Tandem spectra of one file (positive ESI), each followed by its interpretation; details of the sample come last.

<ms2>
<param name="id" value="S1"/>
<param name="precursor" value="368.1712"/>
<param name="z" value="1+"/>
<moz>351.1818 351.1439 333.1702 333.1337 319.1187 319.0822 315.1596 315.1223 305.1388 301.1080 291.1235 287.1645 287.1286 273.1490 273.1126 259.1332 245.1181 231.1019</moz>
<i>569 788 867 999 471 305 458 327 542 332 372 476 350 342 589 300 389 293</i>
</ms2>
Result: Likely calcium adduct ion: CaC14H32O8+. Eluted at 4.0 min.

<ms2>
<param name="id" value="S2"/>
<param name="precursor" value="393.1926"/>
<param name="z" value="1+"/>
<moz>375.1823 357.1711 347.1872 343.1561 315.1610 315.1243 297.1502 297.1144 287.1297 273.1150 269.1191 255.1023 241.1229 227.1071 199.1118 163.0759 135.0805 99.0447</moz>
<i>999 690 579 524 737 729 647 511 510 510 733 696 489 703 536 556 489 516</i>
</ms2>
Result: Ion formula C21H29O7+; adduct and structure open. This scan alone may not settle the call. Eluted at 4.0 min.
Peak formulas, by exact mass: 375.1823: C21H27O6+ (H2O lost); 357.1711: C21H25O5+ (2 H2O lost); 347.1872: C20H27O5+ (CH2O2 lost); 343.1561: C20H23O5+ (CH6O2 lost); 315.1610: C19H23O4+ (C2H6O3 lost); 315.1243: C18H19O5+ (C3H10O2 lost); 297.1502: C19H21O3+ (C2H8O4 lost); 297.1144: C18H17O4+ (C3H12O3 lost); 287.1297: C17H19O4+ (C4H10O3 lost); 241.1229: C16H17O2+ (C5H12O5 lost); 227.1071: C15H15O2+ (C6H14O5 lost); 199.1118: C14H15O+ (C7H14O6 lost); 163.0759: C10H11O2+; 135.0805: C9H11O+; 99.0447: C5H7O2+

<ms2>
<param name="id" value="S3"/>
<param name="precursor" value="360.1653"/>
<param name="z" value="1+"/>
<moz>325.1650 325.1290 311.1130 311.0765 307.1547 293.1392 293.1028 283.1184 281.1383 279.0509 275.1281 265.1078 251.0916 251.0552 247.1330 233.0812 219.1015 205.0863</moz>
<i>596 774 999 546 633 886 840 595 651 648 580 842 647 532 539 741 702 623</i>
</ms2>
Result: Best ion formula, uncertain: C16H26NO8+. Eluted at 4.0 min.
Peak formulas, by exact mass: 325.1290: C16H21O7+ (H2O + NH3 lost); 311.1130: C15H19O7+ (CH7NO lost); 293.1028: C15H17O6+ (CH9NO2 lost); 283.1184: C14H19O6+ (C2H7NO2 lost); 281.1383: C15H21O5+ (CH5NO3 lost); 265.1078: C14H17O5+ (C2H9NO3 lost); 251.0916: C13H15O5+ (C3H11NO3 lost); 247.1330: C15H19O3+ (CH7NO5 lost); 233.0812: C13H13O4+ (C3H13NO4 lost); 219.1015: C13H15O3+ (C3H11NO5 lost)

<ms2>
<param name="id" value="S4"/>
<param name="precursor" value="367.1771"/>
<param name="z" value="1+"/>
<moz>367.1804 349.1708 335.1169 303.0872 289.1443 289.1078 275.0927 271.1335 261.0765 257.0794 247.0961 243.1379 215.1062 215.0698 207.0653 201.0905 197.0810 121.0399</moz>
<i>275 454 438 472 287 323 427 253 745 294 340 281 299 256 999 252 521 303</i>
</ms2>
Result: Best ion formula, uncertain: C19H27O7+. This scan alone may not settle the call. Eluted at 4.0 min.

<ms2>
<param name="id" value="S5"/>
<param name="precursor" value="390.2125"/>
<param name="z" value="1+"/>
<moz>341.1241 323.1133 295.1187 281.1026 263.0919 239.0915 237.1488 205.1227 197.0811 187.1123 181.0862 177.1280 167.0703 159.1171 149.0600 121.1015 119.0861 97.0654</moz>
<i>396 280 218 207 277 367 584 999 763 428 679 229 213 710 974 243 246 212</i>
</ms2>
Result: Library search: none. No confident formula. By mass alone: 159.1171 C12H15+, 121.1015 C9H13+, 119.0861 C9H11+, 97.0654 C6H9O+. Eluted at 4.1 min.

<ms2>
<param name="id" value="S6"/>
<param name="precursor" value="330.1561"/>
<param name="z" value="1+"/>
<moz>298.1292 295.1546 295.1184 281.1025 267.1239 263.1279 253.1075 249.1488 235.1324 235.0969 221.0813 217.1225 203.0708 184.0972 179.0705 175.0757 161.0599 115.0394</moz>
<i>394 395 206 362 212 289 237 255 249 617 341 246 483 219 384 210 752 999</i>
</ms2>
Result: Likely calcium adduct ion: CaC10H27N4O4Na+. Eluted at 4.1 min.

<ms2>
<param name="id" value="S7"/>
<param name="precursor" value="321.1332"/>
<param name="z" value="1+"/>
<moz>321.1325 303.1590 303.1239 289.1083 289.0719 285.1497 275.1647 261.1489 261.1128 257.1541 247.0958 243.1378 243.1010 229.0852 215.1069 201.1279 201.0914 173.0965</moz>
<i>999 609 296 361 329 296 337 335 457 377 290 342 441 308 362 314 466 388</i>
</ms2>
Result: Ion C17H21O6+, likely [M+H]+ of C17H20O6; structure open. This scan alone may not settle the call. Eluted at 4.1 min.
Peak formulas, by exact mass: 321.1325: precursor; 303.1239: C17H19O5+ (H2O lost); 289.1083: C16H17O5+ (CH4O lost); 261.1128: C15H17O4+ (C2H4O2 lost); 243.1378: C16H19O2+ (CH2O4 lost); 215.1069: C14H15O2+ (C3H6O4 lost); 201.1279: C14H17O+ (C3H4O5 lost); 201.0914: C13H13O2+ (C4H8O4 lost); 173.0965: C12H13O+ (C5H8O5 lost)

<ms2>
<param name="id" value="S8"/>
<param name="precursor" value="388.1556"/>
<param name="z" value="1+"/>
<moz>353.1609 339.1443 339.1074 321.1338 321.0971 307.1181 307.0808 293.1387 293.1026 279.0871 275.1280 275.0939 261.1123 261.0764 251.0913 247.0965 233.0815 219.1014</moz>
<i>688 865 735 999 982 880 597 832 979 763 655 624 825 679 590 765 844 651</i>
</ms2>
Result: Reads as metal adduct ion. Eluted at 4.2 min.

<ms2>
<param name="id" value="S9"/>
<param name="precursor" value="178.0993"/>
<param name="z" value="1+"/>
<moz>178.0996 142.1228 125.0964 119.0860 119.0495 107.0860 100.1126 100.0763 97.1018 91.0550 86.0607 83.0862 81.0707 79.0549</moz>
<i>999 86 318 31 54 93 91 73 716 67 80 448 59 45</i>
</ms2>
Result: [M+H]+ of C8H16ClNO; best candidate, uncertain: 8-chlorooctanamide, NC(=O)CCCCCCCCl. Class: Fatty Acyls. Eluted at 4.2 min.
Ranked candidates for C8H16ClNO [M+H]+: 8-chlorooctanamide, NC(=O)CCCCCCCCl (0.64); other (0.36)
Peak formulas, by exact mass: 178.0996: precursor; 142.1228: C8H16NO+ (HCl lost); 100.1126: C6H14N+ (C2H3ClO lost); 100.0763: C5H10NO+ (C3H7Cl lost); 97.1018: C7H13+ (CH4ClNO lost); 86.0607: C4H8NO+ (C4H9Cl lost); 83.0862: C6H11+ (C2H6ClNO lost); 81.0707: C6H9+ (C2H8ClNO lost); 79.0549: C6H7+ (C2H10ClNO lost)

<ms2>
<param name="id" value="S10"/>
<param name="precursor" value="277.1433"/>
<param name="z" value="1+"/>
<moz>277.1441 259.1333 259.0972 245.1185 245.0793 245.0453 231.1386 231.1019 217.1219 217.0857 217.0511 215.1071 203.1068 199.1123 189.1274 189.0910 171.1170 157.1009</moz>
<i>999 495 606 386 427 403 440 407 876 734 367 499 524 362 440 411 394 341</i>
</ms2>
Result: Ion formula C16H21O4+; adduct and structure open. Eluted at 4.2 min.
Peak formulas, by exact mass: 277.1441: precursor; 259.1333: C16H19O3+ (H2O lost); 245.1185: C15H17O3+ (CH4O lost); 231.1386: C15H19O2+ (CH2O2 lost); 231.1019: C14H15O3+ (C2H6O lost); 217.0857: C13H13O3+ (C3H8O lost); 215.1071: C14H15O2+ (C2H6O2 lost); 203.1068: C13H15O2+ (C3H6O2 lost); 199.1123: C14H15O+ (C2H6O3 lost); 189.1274: C13H17O+ (C3H4O3 lost); 189.0910: C12H13O2+ (C4H8O2 lost); 171.1170: C13H15+ (C3H6O4 lost); 157.1009: C12H13+ (C4H8O4 lost)

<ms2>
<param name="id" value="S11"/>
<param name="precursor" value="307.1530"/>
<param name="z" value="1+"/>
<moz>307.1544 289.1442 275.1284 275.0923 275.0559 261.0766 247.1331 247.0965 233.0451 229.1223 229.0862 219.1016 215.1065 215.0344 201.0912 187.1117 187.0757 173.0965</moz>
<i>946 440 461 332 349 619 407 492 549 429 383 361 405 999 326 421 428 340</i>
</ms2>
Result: Ion formula C17H23O5+; adduct and structure open. Eluted at 4.2 min.
Peak formulas, by exact mass: 307.1544: precursor; 289.1442: C17H21O4+ (H2O lost); 275.1284: C16H19O4+ (CH4O lost); 247.1331: C15H19O3+ (C2H4O2 lost); 247.0965: C14H15O4+ (C3H8O lost); 229.1223: C15H17O2+ (C2H6O3 lost); 229.0862: C14H13O3+ (C3H10O2 lost); 219.1016: C13H15O3+ (C4H8O2 lost); 215.1065: C14H15O2+ (C3H8O3 lost); 201.0912: C13H13O2+ (C4H10O3 lost); 187.1117: C13H15O+ (C4H8O4 lost); 187.0757: C12H11O2+ (C5H12O3 lost); 173.0965: C12H13O+ (C5H10O4 lost)

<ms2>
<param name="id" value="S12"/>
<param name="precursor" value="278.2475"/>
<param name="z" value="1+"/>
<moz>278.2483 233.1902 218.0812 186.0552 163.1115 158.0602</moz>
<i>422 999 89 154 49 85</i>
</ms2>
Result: Ion formula C18H32NO+; adduct and structure open. This scan alone may not settle the call. Eluted at 4.2 min.
Peak formulas, by exact mass: 278.2483: precursor; 233.1902: C16H25O+ (C2H7N lost); 163.1115: C11H15O+ (C7H17N lost)

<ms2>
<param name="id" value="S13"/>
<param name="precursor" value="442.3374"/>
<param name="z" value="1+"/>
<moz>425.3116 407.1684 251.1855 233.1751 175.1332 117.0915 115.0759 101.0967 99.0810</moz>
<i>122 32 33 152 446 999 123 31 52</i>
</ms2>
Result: [M+NH4]+ of C21H44O8; probably PPG (7), CC(O)COC(C)COC(C)COC(C)COC(C)COC(C)COC(C)CO or a near isomer. Class: Organooxygen compounds. Eluted at 4.2 min.
Ranked candidates for C21H44O8 [M+NH4]+: PPG (7), CC(O)COC(C)COC(C)COC(C)COC(C)COC(C)COC(C)CO (0.10); other (0.90)
Peak formulas, by exact mass: 425.3116: C21H45O8+ (NH3 lost); 233.1751: C12H25O4+; 175.1332: C9H19O3+; 117.0915: C6H13O2+; 115.0759: C6H11O2+; 99.0810: C6H11O+

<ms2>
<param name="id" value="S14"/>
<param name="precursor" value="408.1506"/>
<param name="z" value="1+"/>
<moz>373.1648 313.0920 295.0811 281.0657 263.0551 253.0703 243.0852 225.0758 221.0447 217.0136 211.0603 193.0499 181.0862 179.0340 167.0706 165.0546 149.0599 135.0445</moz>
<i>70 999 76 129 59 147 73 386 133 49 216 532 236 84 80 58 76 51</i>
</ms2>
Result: Best ion formula, uncertain: C16H26NO11+. Eluted at 4.2 min.
Peak formulas, by exact mass: 313.0920: C14H17O8+ (C2H9NO3 lost); 295.0811: C14H15O7+ (C2H11NO4 lost); 281.0657: C13H13O7+ (C3H13NO4 lost); 263.0551: C13H11O6+ (C3H15NO5 lost); 225.0758: C11H13O5+ (C5H13NO6 lost); 221.0447: C11H9O5+ (C5H17NO6 lost); 211.0603: C10H11O5+ (C6H15NO6 lost); 193.0499: C10H9O4+; 181.0862: C10H13O3+; 179.0340: C9H7O4+; 167.0706: C9H11O3+; 165.0546: C9H9O3+; 149.0599: C9H9O2+; 135.0445: C8H7O2+

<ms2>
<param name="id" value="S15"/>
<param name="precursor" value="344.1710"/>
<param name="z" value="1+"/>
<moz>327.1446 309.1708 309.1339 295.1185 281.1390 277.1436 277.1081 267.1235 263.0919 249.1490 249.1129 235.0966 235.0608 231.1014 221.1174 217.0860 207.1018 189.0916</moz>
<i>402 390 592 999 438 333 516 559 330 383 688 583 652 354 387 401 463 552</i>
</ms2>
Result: Likely calcium adduct ion: CaC13H31NO5Na+. Eluted at 4.3 min.

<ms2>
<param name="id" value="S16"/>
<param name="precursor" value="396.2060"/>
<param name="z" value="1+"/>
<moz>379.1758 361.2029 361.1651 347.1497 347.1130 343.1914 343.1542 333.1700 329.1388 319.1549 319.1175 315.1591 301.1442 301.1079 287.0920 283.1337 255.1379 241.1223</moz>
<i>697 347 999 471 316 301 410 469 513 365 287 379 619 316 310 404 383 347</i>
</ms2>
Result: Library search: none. No confident formula. Eluted at 4.3 min.

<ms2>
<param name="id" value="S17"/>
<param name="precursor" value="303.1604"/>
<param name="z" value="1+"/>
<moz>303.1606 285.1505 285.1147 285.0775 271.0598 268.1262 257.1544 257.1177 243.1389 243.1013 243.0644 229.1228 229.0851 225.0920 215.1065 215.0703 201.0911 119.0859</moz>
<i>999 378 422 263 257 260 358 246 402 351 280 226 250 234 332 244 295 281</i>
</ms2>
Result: Best ion formula, uncertain: C18H23O4+. Eluted at 4.3 min.
Peak formulas, by exact mass: 303.1606: precursor; 285.1505: C18H21O3+ (H2O lost); 257.1544: C17H21O2+ (CH2O2 lost); 257.1177: C16H17O3+ (C2H6O lost); 243.1389: C16H19O2+ (C2H4O2 lost); 243.1013: C15H15O3+ (C3H8O lost); 229.1228: C15H17O2+ (C3H6O2 lost); 225.0920: C15H13O2+ (C3H10O2 lost); 215.1065: C14H15O2+ (C4H8O2 lost); 215.0703: C13H11O3+ (C5H12O lost); 201.0911: C13H13O2+ (C5H10O2 lost); 119.0859: C9H11+ (C9H12O4 lost)

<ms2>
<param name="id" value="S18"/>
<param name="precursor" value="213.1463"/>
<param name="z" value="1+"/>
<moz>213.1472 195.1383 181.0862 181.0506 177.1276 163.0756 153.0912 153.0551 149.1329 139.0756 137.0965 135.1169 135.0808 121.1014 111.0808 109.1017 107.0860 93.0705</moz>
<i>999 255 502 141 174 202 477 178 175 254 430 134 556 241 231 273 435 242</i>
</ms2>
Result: Best ion formula, uncertain: C10H22NaO3+. This ion alone may not settle the call. Eluted at 4.3 min.

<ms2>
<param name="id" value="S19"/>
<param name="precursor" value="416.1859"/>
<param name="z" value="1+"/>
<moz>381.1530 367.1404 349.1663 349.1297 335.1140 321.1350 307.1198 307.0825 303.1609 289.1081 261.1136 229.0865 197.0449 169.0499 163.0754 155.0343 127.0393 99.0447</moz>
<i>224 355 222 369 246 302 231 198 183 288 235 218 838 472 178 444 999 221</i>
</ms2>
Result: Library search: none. No confident formula. By mass alone: 99.0447 C5H7O2+. Eluted at 4.3 min.

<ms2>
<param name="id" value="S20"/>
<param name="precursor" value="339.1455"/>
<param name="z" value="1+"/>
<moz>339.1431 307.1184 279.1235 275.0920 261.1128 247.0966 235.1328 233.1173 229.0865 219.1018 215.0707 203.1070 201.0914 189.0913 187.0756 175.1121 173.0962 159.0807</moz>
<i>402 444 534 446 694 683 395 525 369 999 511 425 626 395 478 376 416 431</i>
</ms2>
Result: Ion C17H23O7+, likely [M+H]+ of C17H22O7; structure open. Eluted at 4.4 min.
Peak formulas, by exact mass: 339.1431: precursor; 307.1184: C16H19O6+ (CH4O lost); 279.1235: C15H19O5+ (C2H4O2 lost); 275.0920: C15H15O5+ (C2H8O2 lost); 261.1128: C15H17O4+ (C2H6O3 lost); 247.0966: C14H15O4+ (C3H8O3 lost); 235.1328: C14H19O3+ (C3H4O4 lost); 233.1173: C14H17O3+ (C3H6O4 lost); 229.0865: C14H13O3+ (C3H10O4 lost); 219.1018: C13H15O3+ (C4H8O4 lost); 203.1070: C13H15O2+ (C4H8O5 lost); 201.0914: C13H13O2+ (C4H10O5 lost); 189.0913: C12H13O2+ (C5H10O5 lost); 187.0756: C12H11O2+ (C5H12O5 lost); 175.1121: C12H15O+ (C5H8O6 lost); 173.0962: C12H13O+ (C5H10O6 lost); 159.0807: C11H11O+ (C6H12O6 lost)

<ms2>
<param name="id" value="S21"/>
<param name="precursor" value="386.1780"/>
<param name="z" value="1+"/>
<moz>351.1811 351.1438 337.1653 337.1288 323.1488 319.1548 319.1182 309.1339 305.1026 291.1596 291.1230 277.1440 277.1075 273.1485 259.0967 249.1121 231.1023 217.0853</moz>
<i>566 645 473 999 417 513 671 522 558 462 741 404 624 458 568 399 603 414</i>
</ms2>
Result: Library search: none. No confident formula. Eluted at 4.4 min.

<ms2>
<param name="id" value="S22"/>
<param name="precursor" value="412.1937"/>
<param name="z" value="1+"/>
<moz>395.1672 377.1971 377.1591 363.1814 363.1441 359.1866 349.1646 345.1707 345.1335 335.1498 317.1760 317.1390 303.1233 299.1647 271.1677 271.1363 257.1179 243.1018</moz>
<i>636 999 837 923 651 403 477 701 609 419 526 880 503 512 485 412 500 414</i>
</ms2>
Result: Ion C20H30NO8+, likely [M+NH4]+ of C20H26O8; structure open. Eluted at 4.4 min.
Peak formulas, by exact mass: 377.1591: C20H25O7+ (H2O + NH3 lost); 363.1441: C19H23O7+ (CH7NO lost); 349.1646: C19H25O6+ (CH5NO2 lost); 345.1335: C19H21O6+ (CH9NO2 lost); 335.1498: C18H23O6+ (C2H7NO2 lost); 317.1760: C19H25O4+ (CH5NO4 lost); 317.1390: C18H21O5+ (C2H9NO3 lost); 303.1233: C17H19O5+ (C3H11NO3 lost); 299.1647: C19H23O3+ (CH7NO5 lost)

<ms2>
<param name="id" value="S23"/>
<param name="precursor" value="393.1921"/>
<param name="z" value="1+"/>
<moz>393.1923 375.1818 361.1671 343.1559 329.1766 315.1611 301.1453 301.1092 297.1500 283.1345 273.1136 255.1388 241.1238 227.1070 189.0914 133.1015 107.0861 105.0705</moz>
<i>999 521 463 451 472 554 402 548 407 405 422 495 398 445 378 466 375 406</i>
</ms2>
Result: Best ion formula, uncertain: C21H29O7+. Class: Prenol lipids. Eluted at 4.4 min.
Ranked candidates for C21H28O7 [M+H]+: COC1=C(C)C2CC(=O)OC3C(O)C4C(C)CC(O)C(=O)C4(C)C(C1=O)C23C (0.14); Nothospondin, COC1=C(C)C2CC(=O)OC3CC4C(C)C(O)C(O)C(=O)C4(C)C(C1=O)C32C (0.06); other (0.80)
Peak formulas, by exact mass: 393.1923: precursor; 375.1818: C21H27O6+ (H2O lost); 361.1671: C20H25O6+ (CH4O lost); 343.1559: C20H23O5+ (CH6O2 lost); 329.1766: C20H25O4+ (CH2O2 + H2O lost); 315.1611: C19H23O4+ (C2H6O3 lost); 301.1453: C18H21O4+ (C3H8O3 lost); 297.1500: C19H21O3+ (C2H8O4 lost); 283.1345: C18H19O3+ (C3H10O4 lost); 273.1136: C16H17O4+ (C5H12O3 lost); 255.1388: C17H19O2+ (C4H10O5 lost); 241.1238: C16H17O2+ (C5H12O5 lost); 227.1070: C15H15O2+ (C6H14O5 lost); 189.0914: C12H13O2+; 133.1015: C10H13+; 107.0861: C8H11+; 105.0705: C8H9+

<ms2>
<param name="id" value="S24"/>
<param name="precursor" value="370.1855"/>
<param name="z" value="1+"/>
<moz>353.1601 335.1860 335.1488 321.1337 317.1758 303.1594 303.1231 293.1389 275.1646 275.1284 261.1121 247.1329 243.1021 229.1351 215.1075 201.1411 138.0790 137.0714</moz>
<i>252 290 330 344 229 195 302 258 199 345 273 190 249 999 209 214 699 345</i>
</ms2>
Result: Best ion formula, uncertain: C18H28NO7+. Eluted at 4.4 min.
Peak formulas, by exact mass: 353.1601: C18H25O7+ (NH3 lost); 335.1488: C18H23O6+ (H2O + NH3 lost); 321.1337: C17H21O6+ (CH7NO lost); 303.1231: C17H19O5+ (CH9NO2 lost); 293.1389: C16H21O5+ (C2H7NO2 lost); 275.1646: C17H23O3+ (CH5NO4 lost); 275.1284: C16H19O4+ (C2H9NO3 lost); 261.1121: C15H17O4+ (C3H11NO3 lost); 247.1329: C15H19O3+ (C3H9NO4 lost); 243.1021: C15H15O3+ (C3H13NO4 lost)

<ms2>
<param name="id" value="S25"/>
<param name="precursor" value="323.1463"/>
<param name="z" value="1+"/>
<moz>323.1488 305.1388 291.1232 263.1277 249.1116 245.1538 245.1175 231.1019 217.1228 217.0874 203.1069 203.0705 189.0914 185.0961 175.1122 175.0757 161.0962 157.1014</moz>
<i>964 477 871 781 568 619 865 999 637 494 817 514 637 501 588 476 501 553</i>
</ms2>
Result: Best ion formula, uncertain: C15H24NaO6+. This ion alone may not settle the call. Eluted at 4.5 min.
Peak formulas, by exact mass: 323.1488: precursor; 305.1388: C15H22NaO5+ (H2O lost); 249.1116: C12H18NaO4+ (C3H6O2 lost); 245.1175: C15H17O3+ (H7NaO3 lost); 231.1019: C14H15O3+ (CH9NaO3 lost); 217.1228: C14H17O2+ (CH7NaO4 lost); 217.0874: C13H13O3+ (C2H11NaO3 lost); 203.1069: C13H15O2+ (C2H9NaO4 lost); 203.0705: C12H11O3+ (C3H13NaO3 lost); 189.0914: C12H13O2+ (C3H11NaO4 lost); 185.0961: C13H13O+ (C2H11NaO5 lost); 175.1122: C12H15O+ (C3H9NaO5 lost); 175.0757: C11H11O2+ (C4H13NaO4 lost); 161.0962: C11H13O+ (C4H11NaO5 lost); 157.1014: C12H13+ (C3H11NaO6 lost)

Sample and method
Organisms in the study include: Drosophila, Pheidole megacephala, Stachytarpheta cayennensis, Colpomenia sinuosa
MS platform: Q Exactive
Extract: methanol (100%)
Material: seawater dissolved organic matter
Method: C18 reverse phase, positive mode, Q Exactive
Latitude and longitude as deposited: 21.62 N, 158.02 W
Study: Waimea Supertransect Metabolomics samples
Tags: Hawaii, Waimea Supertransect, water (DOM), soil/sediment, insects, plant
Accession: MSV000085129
